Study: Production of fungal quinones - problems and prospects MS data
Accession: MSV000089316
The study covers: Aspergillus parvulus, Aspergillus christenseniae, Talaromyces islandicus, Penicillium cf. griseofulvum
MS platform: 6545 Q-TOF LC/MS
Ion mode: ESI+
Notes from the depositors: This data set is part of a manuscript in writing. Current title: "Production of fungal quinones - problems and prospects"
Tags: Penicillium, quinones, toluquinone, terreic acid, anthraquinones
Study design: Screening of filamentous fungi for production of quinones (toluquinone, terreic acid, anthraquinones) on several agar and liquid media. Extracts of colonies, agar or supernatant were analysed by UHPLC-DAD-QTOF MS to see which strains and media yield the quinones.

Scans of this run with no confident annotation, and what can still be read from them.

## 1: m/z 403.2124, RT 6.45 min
93.0689;100 "C7H9+"
139.0391;85 "C7H7O3+"
91.0528;76 "C7H7+"
119.0862;65 "C9H11+"
53.0379;58 "C4H5+"
83.0490;54 "C5H7O+"
175.1098;54 "C12H15O+"
129.0690;52 "C10H9+"
155.0826;50
154.0606;43
99.0436;42 "C5H7O2+"
196.9982;41
164.0811;40
167.0724;38
131.0846;37 "C10H11+"
238.0988;32 "C16H14O2+•"
44.0486;29
128.0592;28
121.0632;27 "C8H9O+"
217.0828;27
193.0839;27 "C11H13O3+"
259.1065;27
141.0697;27 "C11H9+"
55.0172;26 "C3H3O+"
175.0737;26 "C11H11O2+"
133.1019;25 "C10H13+"
105.0702;23 "C8H9+"
185.0949;22 "C13H13O+"
123.0797;22 "C8H11O+"
151.0764;22
56.0214;21
139.0776;21
95.0470;21
158.0750;20
159.0824;20
173.0578;20 "C11H9O2+"
-> Ion formula probably C23H31O6+.

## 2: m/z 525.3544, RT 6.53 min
507.3420;100 "C28H47N2O6+ (H2O lost)"
489.3335;70 "C28H45N2O5+ (2 H2O lost)"
219.1503;15
479.3476;15 "C27H47N2O5+ (CH2O2 lost)"
426.2292;15
99.0432;15 "C5H7O2+"
247.1428;14 "C14H19N2O2+"
198.1136;14 "C13H14N2+•"
426.2012;13
473.3048;10
136.0367;10
176.1068;9 "C11H14NO+"
97.1024;8
265.1319;8 "C17H17N2O+"
218.1185;8 "C13H16NO2+"
199.1425;7 "C10H19N2O2+"
405.0713;7
209.0942;7 "C15H13O+"
449.2959;6
138.0527;6
507.2928;6
472.3053;6 "C28H42NO5+ (2 H2O + NH3 lost)"
407.7872;6
225.0835;6
279.1339;6 "C14H19N2O4+"
71.0704;6
381.1750;5
388.1374;5
490.3416;4
507.4563;4
313.1379;4
490.2969;4
436.2983;4
333.1854;4
208.0583;3
299.1409;3
-> Ion formula probably C28H49N2O7+.

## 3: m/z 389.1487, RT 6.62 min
389.1476;100 "C21H22N2NaO4+ (precursor)"
182.0563;51 "C10H9NNaO+"
371.1326;32 "C21H20N2NaO3+ (H2O lost)"
120.0160;29
320.0801;26
168.0795;26 "C12H10N+"
41.0383;19 "C3H5+"
204.0485;18 "C8H9N2NaO3+•"
60.0439;16 "C2H6NO+"
88.0753;13 "C4H10NO+"
277.1326;13 "C18H17N2O+ (C3H5NaO3 lost)"
275.1138;12 "C16H16N2NaO+ (C5H6O3 lost)"
70.0284;12 "C3H4NO+"
186.0551;9 "C11H8NO2+"
281.1239;9 "C15H18N2NaO2+ (C6H4O2 lost)"
303.7913;6
219.1082;6 "C10H16N2NaO2+ (C11H6O2 lost)"
226.1209;5
305.1240;5 "C17H18N2NaO2+ (C4H4O2 lost)"
105.0686;5 "C8H9+"
195.9897;2
214.0527;2
133.1129;2
-> Likely formula C21H22N2O4 ([M+Na]+, ion C21H22N2NaO4+). This ion alone may not settle the call.

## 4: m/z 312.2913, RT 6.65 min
86.0596;100 "C4H8NO+"
294.2793;82 "C19H36NO+ (H2O lost)"
69.0695;68 "C5H9+"
55.0537;40 "C4H7+"
81.0700;39 "C6H9+"
57.0694;37 "C4H9+"
95.0851;36 "C7H11+"
264.2684;34 "C18H34N+ (CH4O2 lost)"
109.1007;34 "C8H13+"
83.0857;33 "C6H11+"
79.0539;25 "C6H7+"
67.0538;22 "C5H7+"
43.0536;21 "C3H7+"
133.1001;20 "C10H13+ (C9H25NO2 lost)"
58.0286;19 "C2H4NO+"
97.1004;18 "C7H13+"
121.1016;18 "C9H13+ (C10H25NO2 lost)"
93.0692;17 "C7H9+"
276.2684;15 "C19H34N+ (2 H2O lost)"
100.0748;15 "C5H10NO+"
56.0492;15 "C3H6N+"
111.1159;15 "C8H15+"
107.0847;14 "C8H11+"
147.1167;14 "C11H15+ (C8H23NO2 lost)"
72.0442;13 "C3H6NO+"
105.0693;12 "C8H9+"
123.1172;10 "C9H15+ (C10H23NO2 lost)"
41.0385;10 "C3H5+"
135.1162;9 "C10H15+ (C9H23NO2 lost)"
71.0852;9 "C5H11+"
97.0646;9 "C6H9O+"
60.0441;9 "C2H6NO+"
109.0640;8 "C7H9O+"
119.0852;8 "C9H11+ (C10H27NO2 lost)"
95.0484;7 "C6H7O+"
84.0795;7 "C5H10N+"
-> Tentatively the lipid SPB 19:2;O2 (C19H37NO2, [M+H]+).

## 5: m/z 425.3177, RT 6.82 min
212.1313;100 "C14H16N2+•"
197.1077;64 "C13H13N2+"
425.3159;26 "C27H41N2O2+ (precursor)"
253.1712;21
185.1079;11 "C12H13N2+"
161.1057;9 "C10H13N2+"
267.1853;9 "C18H23N2+ (C9H18O2 lost)"
147.0919;9 "C9H11N2+"
67.0533;9 "C5H7+"
199.1240;8
410.2936;7
369.2560;7
198.1134;7
211.1212;6 "C14H15N2+"
116.0628;6
95.0862;6 "C7H11+"
105.0688;6 "C8H9+"
240.1624;5
243.1816;5
133.0881;5
226.1463;5
351.2398;5 "C23H31N2O+ (C4H10O lost)"
213.1382;4 "C14H17N2+"
182.0838;4
176.0445;4
252.1005;4
135.0803;4
93.0688;3
381.2537;3
297.2316;3
227.1513;3
-> Likely formula C27H40N2O2 ([M+H]+, ion C27H41N2O2+).

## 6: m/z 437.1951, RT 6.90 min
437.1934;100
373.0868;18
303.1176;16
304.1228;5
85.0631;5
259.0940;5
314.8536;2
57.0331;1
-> Ion formula probably C24H30NaO6+. A better scan would help confirm this.

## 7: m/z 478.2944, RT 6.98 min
44.0490;100 "C2H6N+"
67.0536;19 "C5H7+"
95.0851;16 "C7H11+"
81.0695;15 "C6H9+"
62.0591;12 "C2H8NO+"
55.0535;10 "C4H7+"
69.0691;7 "C5H9+"
98.9833;7 "H4O4P+"
57.0326;7 "C3H5O+"
109.1001;6 "C8H13+"
107.0855;5 "C8H11+"
306.2790;5 "C20H36NO+ (C3H9O6P lost)"
57.0692;5 "C4H9+"
337.2739;4 "C21H37O3+ (C2H8NO4P lost)"
93.0692;4 "C7H9+"
79.0537;4 "C6H7+"
97.1013;4
43.0532;3
121.1012;3
-> Likely formula C23H44NO7P ([M+H]+, ion C23H45NO7P+). Class: Glycerophospholipids.

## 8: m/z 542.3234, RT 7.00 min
104.1069;100 "C5H14NO+"
86.0961;50 "C5H12N+"
146.9811;40 "C2H5NaO4P+"
483.2462;18 "C23H41NaO7P+ (C3H9N lost)"
337.2733;16 "C21H37O3+"
95.0844;12 "C7H11+"
69.0688;6 "C5H9+"
67.0537;6 "C5H7+"
83.0857;5 "C6H11+"
57.0691;5 "C4H9+"
109.1009;4
91.0529;4
55.0531;3
135.1158;3
-> Likely formula C26H50NO7P ([M+Na]+, ion C26H50NNaO7P+). Class: Glycerophospholipids.

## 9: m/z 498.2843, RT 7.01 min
57.0691;100 "C4H9+"
71.0852;86 "C5H11+"
88.0386;67 "C3H6NO2+"
98.9842;56 "H4O4P+"
313.2724;50 "C19H37O3+ (C3H8NO6P lost)"
85.1006;39 "C6H13+"
60.0440;35 "C2H6NO+"
155.0096;30 "C3H8O5P+"
106.0486;28 "C3H8NO3+"
43.0532;22 "C3H7+"
95.0857;20 "C7H11+"
55.0533;20 "C4H7+"
81.0700;19 "C6H9+"
280.2659;17
70.0285;15 "C3H4NO+"
109.1004;15 "C8H13+"
173.0215;15
135.1160;14 "C10H15+"
252.2695;13 "C17H34N+"
326.2693;12 "C19H36NO3+ (C3H9O6P lost)"
137.1320;11 "C10H17+"
57.0325;9 "C3H5O+"
87.0933;8
69.0687;8 "C5H9+"
123.1170;8 "C9H15+"
42.0335;7 "C2H4N+"
173.1532;6 "C10H21O2+"
121.1009;6 "C9H13+"
83.0847;6 "C6H11+"
97.1000;5 "C7H13+"
140.0693;4 "C7H10NO2+"
67.0538;4
326.2196;3
86.1056;3
325.8764;3
-> Tentatively the lipid LPS 16:0 (C22H44NO9P, [M+H]+).

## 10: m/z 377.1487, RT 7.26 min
196.1109;100 "C14H14N+ (C6H8NNaO4 lost)"
182.0905;87
179.9957;71
187.0575;70
107.9744;39
180.9993;39
174.0919;37 "C11H12NO+"
133.1028;25
157.0998;24 "C12H13+"
167.0726;24 "C12H9N+•"
154.0726;22 "C7H10N2O2+•"
147.0128;22
169.1021;21
136.0734;20 "C6H11NNaO+"
168.0793;13 "C12H10N+"
254.1180;13 "C16H16NO2+ (C4H6NNaO2 lost)"
247.0442;13
96.0806;10 "C6H10N+"
128.0603;10
362.0697;10
44.0542;9
146.0964;9 "C10H12N+"
162.0187;7
220.0300;6
302.0345;4
-> Tentatively Asperorydine H, CNc1cccc2c1C(=O)C1C3C(O)=C(C(C)=O)C(=O)N3C(C)(C)C1C2 (C20H22N2O4, [M+Na]+). This ion alone may not settle the call.

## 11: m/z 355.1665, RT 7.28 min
355.1646;100 "C20H23N2O4+ (precursor)"
337.1543;70 "C20H21N2O3+ (H2O lost)"
215.1306;50 "C14H17NO+•"
254.1183;39 "C16H16NO2+ (C4H7NO2 lost)"
216.1374;34 "C14H18NO+ (C6H5NO3 lost)"
295.1431;8 "C18H19N2O2+ (C2H4O2 lost)"
148.0752;8 "C9H10NO+"
130.0637;6 "C9H8N+"
295.1064;6 "C17H15N2O3+ (C3H8O lost)"
174.0921;6 "C11H12NO+ (C9H11NO3 lost)"
309.1603;4 "C19H21N2O2+ (CH2O2 lost)"
214.1226;4 "C14H16NO+ (C6H7NO3 lost)"
320.1264;3 "C20H18NO3+ (H2O + NH3 lost)"
182.0815;3
176.0714;2
313.1541;2
-> Tentatively Asperorydine H, CNc1cccc2c1C(=O)C1C3C(O)=C(C(C)=O)C(=O)N3C(C)(C)C1C2 (C20H22N2O4, [M+H]+).
Candidates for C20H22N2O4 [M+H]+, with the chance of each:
- Asperorydine H, CNc1cccc2c1C(=O)C1C3C(O)=C(C(C)=O)C(=O)N3C(C)(C)C1C2, p=0.65
- not listed, p=0.35

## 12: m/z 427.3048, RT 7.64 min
129.0546;100 "C6H9O3+"
67.0536;68 "C5H7+"
69.0331;62 "C4H5O+"
81.0328;34 "C5H5O+"
61.0279;30 "C2H5O2+"
111.0426;27 "C6H7O2+"
81.0698;26 "C6H9+"
147.1178;24
100.0295;23
203.1229;23
91.0365;23
172.1227;21
75.0429;21 "C3H7O2+"
71.0496;20 "C4H7O+"
147.0925;18
93.0695;18 "C7H9+"
121.1014;16 "C9H13+"
83.0483;15 "C5H7O+"
85.0286;15 "C4H5O2+"
147.0617;15
409.2976;14
71.0849;14 "C5H11+"
408.0928;12
263.2390;11
409.1366;11
181.1571;9 "C12H21O+"
184.0758;9
83.0861;8 "C6H11+"
137.1319;6 "C10H17+"
109.1051;5
99.9948;5
165.1662;5
356.2453;5
69.0687;5 "C5H9+"
239.0619;4
338.7980;4
-> Composition C24H43O6+; not identified further. A better scan would help confirm this.
Candidates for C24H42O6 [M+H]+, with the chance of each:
- CCCCCC=CCC=CCCCCCCCC(=O)OCC(O)C1OCC(O)C1O, p=0.11
- CCCCCC=CCC=CCCCCCCCC(=O)OC(CO)C1OCC(O)C1O, p=0.03
- not listed, p=0.86

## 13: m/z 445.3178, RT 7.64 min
409.2946;100 "C24H41O5+ (2 H2O lost)"
147.0650;31 "C6H11O4+"
427.3066;29 "C24H43O6+ (H2O lost)"
263.2356;27 "C18H31O+ (C6H14O6 lost)"
165.0760;24 "C6H13O5+"
69.0331;19 "C4H5O+"
129.0546;15 "C6H9O3+"
245.2254;11
67.0531;9 "C5H7+"
99.0434;7 "C5H7O2+"
111.0431;7 "C6H7O2+"
161.1318;6 "C12H17+"
83.0486;5 "C5H7O+"
183.0869;4 "C6H15O6+"
87.0434;4
123.1151;4
61.0281;3
149.1323;3
109.1001;3
-> Likely formula C24H44O7 ([M+H]+, ion C24H45O7+).

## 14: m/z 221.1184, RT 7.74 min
165.0553;100 "C9H9O3+ (C4H8 lost)"
57.0692;64 "C4H9+ (C9H8O3 lost)"
81.0694;59 "C6H9+ (C7H8O3 lost)"
161.0962;58 "C11H13O+ (C2H4O2 lost)"
69.0686;37 "C5H9+ (C8H8O3 lost)"
125.0603;35 "C7H9O2+ (C6H8O lost)"
151.1100;30
204.0495;29
43.0538;27 "C3H7+ (C10H10O3 lost)"
137.0588;19 "C8H9O2+ (C5H8O lost)"
184.1098;16
136.9860;10
181.0869;8
-> Likely formula C13H16O3 ([M+H]+, ion C13H17O3+).
Candidates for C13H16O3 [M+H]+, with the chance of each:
- 2-methoxy-5-methyl-6-all-trans-polyprenylbenzoquinone, COC1=CC(=O)C(C)=C(CC=C(C)C)C1=O, p=0.26
- 4-(3-methyl-2-butenyl) oxy 1-phenyl acetic acid, CC(C)=CCOc1ccc(CC(=O)O)cc1, p=0.05
- COC1=C(CC=C(C)C)C(=O)C=C(C)C1=O, p=0.04
- not listed, p=0.65

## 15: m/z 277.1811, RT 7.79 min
235.1694;100 "C15H23O2+ (C2H2O lost)"
277.1800;27 "C17H25O3+ (precursor)"
57.0693;18 "C4H9+"
179.1068;10 "C11H15O2+ (C6H10O lost)"
161.0927;7
159.1163;5 "C12H15+ (C5H10O3 lost)"
175.1103;3
-> Tentatively (2,6-ditert-butyl-4-formylphenyl) acetate, CC(=O)Oc1c(C(C)(C)C)cc(C=O)cc1C(C)(C)C or a related isomer (C17H24O3, [M+H]+).
Candidates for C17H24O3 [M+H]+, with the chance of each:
- (2,6-ditert-butyl-4-formylphenyl) acetate, CC(=O)Oc1c(C(C)(C)C)cc(C=O)cc1C(C)(C)C, p=0.38
- (2,4-ditert-butyl-6-formylphenyl) acetate, CC(=O)Oc1c(C=O)cc(C(C)(C)C)cc1C(C)(C)C, p=0.05
- (3,6-ditert-butyl-2-formylphenyl) acetate, CC(=O)Oc1c(C(C)(C)C)ccc(C(C)(C)C)c1C=O, p=0.03
- CC(=O)OC=C1C=C(C(C)(C)C)C(=O)C(C(C)(C)C)=C1, p=0.03
- not listed, p=0.51
